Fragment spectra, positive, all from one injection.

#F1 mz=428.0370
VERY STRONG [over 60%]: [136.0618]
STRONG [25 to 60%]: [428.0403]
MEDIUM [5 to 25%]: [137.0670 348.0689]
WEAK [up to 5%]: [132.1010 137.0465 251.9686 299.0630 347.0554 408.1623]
[M+H]+ of C10H15N5O10P2; a weak lead is Adenosine 5'-diphosphate, Nc1ncnc2c1ncn2C1OC(COP(=O)(O)OP(=O)(O)O)C(O)C1O or something close to it. Likely class: Purine nucleotides. RT 0.4 min.
Candidates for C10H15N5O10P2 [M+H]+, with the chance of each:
0.46 Adenosine 5'-diphosphate, Nc1ncnc2c1ncn2C1OC(COP(=O)(O)OP(=O)(O)O)C(O)C1O
0.04 Adenosine 3',5'-diphosphate, Nc1ncnc2c1ncn2C1OC(COP(=O)(O)O)C(OP(=O)(O)O)C1O
0.50 none of these
Peak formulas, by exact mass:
136.0618 C5H6N5+
348.0689 C10H15N5O7P+ loss of HPO3
428.0403 precursor

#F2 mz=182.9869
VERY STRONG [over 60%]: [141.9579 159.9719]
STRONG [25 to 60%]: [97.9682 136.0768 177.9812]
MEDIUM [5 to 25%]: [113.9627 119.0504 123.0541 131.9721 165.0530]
Likely inorganic or metal-containing ion. RT 0.5 min.

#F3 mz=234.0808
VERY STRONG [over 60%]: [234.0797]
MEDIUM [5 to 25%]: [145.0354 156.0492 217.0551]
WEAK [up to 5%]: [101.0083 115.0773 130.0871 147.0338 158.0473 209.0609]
Tentative composition C9H16NO4S+. The call may need more than this one scan. RT 1.4 min.

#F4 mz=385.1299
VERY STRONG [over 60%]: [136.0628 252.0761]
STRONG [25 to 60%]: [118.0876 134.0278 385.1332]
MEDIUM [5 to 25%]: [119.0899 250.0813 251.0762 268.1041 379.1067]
Likely S-adenosylhomocysteine, Nc1ncnc2c1ncn2C1OC(CSCCC(N)C(=O)O)C(O)C1O (C14H20N6O5S, [M+H]+). Likely class: 5'-deoxyribonucleosides. RT 0.7 min.
Candidates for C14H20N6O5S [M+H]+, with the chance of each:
0.80 S-adenosylhomocysteine, Nc1ncnc2c1ncn2C1OC(CSCCC(N)C(=O)O)C(O)C1O
0.06 NC(CCSCNc1ncnc2c1ncn2C1CC(O)C(O)O1)C(=O)O
0.14 none of these
Peak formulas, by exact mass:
134.0278 C4H8NO2S+ (piece *SCCC(N)C(=O)O)
136.0628 C5H6N5+ protonated adenine
252.0761 C6H14N5O4S+
268.1041 C10H14N5O4+
385.1332 precursor

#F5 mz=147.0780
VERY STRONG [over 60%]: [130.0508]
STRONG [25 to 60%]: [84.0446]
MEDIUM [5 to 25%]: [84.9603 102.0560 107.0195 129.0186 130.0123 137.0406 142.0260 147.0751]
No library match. No formula scored well. Precursor loses NH3 to 130.0508, CH3NO to 102.0560. By mass alone: 130.0508 C5H8NO3+, 102.0560 C4H8NO2+, 84.0446 C4H6NO+. Possible markers: 84.0446 (glutamate or glutamine fragment). RT 0.5 min.

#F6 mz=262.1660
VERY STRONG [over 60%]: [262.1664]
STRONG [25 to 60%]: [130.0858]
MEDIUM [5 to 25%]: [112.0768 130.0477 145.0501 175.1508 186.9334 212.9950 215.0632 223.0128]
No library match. No formula scored well. By mass alone: 112.0768 C6H10NO+. RT 0.9 min.

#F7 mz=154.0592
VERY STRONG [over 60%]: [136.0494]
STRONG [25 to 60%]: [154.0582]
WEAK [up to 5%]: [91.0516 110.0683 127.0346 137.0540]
Tentative composition C4H9N3NaO2+. RT 0.3 min.
Candidates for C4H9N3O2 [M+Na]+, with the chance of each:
0.34 Creatine, CN(CC(=O)O)C(=N)N
0.66 none of these
Peak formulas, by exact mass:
136.0494 C4H7N3NaO+ loss of H2O
154.0582 precursor

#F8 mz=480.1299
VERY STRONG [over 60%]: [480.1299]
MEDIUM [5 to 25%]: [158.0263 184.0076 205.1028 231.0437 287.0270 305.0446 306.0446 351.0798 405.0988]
Ion C17H26N3O11S+, likely [M+H]+ of C17H25N3O11S; structure open. Likely class: Carboxylic acids and derivatives. This scan alone may not settle the call. RT 1.4 min.
Peak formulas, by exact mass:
184.0076 C7H6NO3S+
205.1028 C16H13+
305.0446 C10H13N2O7S+
405.0988 C15H21N2O9S+ loss of C2H5NO2
480.1299 precursor

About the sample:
Organism or sample type: Mus musculus
Instrument: Bruker impact HD (Q-TOF)
Study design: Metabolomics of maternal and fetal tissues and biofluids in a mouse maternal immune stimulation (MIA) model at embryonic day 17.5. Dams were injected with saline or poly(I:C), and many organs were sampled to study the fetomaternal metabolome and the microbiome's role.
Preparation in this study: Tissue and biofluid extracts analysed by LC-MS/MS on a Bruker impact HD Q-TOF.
Time: embryonic day 17.5
Material: maternal brain
Treatment: poly(I:C) (maternal immune stimulation)
Project: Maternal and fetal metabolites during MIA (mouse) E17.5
